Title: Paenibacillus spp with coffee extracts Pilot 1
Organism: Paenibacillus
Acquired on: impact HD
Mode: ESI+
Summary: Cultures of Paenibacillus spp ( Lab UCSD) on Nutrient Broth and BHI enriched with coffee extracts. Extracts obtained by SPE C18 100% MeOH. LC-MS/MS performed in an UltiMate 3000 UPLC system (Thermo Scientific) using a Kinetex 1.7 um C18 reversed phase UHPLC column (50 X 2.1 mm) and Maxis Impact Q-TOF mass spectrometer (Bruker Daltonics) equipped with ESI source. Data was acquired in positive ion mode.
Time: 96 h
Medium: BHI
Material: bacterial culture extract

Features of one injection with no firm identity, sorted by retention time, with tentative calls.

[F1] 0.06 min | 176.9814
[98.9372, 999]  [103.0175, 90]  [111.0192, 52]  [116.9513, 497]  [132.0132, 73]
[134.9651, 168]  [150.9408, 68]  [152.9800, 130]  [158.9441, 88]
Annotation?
Reads as inorganic or metal-containing ion. Confidence 0.80.

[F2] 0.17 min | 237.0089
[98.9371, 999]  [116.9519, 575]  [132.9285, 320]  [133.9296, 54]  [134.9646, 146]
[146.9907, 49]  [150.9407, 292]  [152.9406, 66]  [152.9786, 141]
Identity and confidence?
Reads as inorganic or metal-containing ion. Confidence 0.80.

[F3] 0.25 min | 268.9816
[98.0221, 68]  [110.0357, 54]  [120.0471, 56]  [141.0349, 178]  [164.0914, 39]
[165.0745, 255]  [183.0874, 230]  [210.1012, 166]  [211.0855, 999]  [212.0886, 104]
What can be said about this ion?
Reads as inorganic or metal-containing ion. This scan alone may not settle the call. Confidence 0.72.

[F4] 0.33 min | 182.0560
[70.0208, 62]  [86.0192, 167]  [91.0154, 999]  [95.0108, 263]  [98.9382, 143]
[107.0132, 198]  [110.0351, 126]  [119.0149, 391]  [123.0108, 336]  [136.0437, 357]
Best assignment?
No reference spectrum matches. No confident formula.

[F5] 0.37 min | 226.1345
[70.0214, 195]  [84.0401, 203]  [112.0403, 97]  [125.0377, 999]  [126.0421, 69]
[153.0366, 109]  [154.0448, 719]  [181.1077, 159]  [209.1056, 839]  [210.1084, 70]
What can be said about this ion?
Tentative composition C14H16N3+. This scan alone may not settle the call.

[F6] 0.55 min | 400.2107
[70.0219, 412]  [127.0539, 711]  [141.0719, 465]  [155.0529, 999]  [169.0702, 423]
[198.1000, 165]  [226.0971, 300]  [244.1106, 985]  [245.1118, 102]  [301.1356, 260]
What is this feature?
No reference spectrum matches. No confident formula. Fragments with one fitting formula: 127.0539 C10H7+.

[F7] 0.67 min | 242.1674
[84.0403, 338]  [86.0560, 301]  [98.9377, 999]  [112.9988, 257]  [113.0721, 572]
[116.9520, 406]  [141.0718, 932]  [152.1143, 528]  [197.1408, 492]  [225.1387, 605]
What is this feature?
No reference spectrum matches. No confident formula.

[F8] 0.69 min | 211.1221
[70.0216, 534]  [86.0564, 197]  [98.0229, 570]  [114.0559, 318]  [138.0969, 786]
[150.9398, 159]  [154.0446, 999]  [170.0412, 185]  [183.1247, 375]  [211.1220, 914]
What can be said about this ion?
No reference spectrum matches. No confident formula.
